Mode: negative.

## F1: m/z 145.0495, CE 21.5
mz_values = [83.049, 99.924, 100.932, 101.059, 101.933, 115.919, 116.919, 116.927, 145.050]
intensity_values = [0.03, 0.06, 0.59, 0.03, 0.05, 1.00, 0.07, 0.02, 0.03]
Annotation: Likely inorganic or metal-containing ion. Estimated probability 0.80. The spectrum may be mixed. It comes off at 9.8 min.

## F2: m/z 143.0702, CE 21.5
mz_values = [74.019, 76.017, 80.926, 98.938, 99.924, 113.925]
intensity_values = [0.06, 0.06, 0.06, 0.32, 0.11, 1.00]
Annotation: Likely inorganic or metal-containing ion. Estimated probability 0.80. The spectrum may be mixed. It comes off at 9.8 min.

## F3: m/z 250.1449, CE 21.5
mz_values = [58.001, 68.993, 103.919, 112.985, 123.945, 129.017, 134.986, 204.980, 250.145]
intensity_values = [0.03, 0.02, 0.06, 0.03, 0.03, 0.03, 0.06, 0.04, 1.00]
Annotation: Likely inorganic or metal-containing ion. Estimated probability 0.80. The spectrum may be mixed. It comes off at 9.8 min.

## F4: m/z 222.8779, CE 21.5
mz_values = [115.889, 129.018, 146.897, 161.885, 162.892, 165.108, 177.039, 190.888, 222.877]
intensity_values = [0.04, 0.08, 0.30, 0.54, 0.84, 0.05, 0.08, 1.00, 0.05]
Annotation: Likely inorganic or metal-containing ion. Estimated probability 0.80. It comes off at 9.8 min.

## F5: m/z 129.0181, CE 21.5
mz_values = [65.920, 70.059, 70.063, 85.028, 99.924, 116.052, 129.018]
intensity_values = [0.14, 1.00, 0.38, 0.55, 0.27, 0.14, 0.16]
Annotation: Likely inorganic or metal-containing ion. This scan alone may not settle the call. Estimated probability 0.78. The spectrum may be mixed. It comes off at 9.8 min.

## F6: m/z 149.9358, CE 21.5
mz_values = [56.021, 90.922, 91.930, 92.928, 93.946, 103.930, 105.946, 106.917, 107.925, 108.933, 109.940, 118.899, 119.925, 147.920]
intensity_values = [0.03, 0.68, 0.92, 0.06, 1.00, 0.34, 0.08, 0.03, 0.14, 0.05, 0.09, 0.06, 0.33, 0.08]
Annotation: Likely inorganic or metal-containing ion. Estimated probability 0.80. It comes off at 9.8 min.

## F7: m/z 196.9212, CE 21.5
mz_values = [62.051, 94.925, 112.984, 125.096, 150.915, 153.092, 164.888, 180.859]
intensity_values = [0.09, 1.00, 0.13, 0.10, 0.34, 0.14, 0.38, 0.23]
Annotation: Likely inorganic or metal-containing ion. Estimated probability 0.80. The spectrum may be mixed. It comes off at 9.8 min.

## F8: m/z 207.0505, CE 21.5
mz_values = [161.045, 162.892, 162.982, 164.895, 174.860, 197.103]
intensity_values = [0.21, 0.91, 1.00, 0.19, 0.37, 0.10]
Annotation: Likely inorganic or metal-containing ion. Estimated probability 0.80. The spectrum may be mixed. It comes off at 9.8 min.

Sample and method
Organism: Solanum lycopersicum
MS platform: Thermo Q Exactive Plus Orbitrap
Preparation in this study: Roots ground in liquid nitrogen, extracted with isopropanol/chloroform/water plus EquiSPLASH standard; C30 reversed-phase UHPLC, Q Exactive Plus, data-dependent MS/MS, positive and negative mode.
Method: C30 reversed phase, negative mode
Material: roots
Strain: Moneymaker
Extract: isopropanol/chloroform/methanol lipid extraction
Treatment: hypoxia (48 h waterlogging)
Project: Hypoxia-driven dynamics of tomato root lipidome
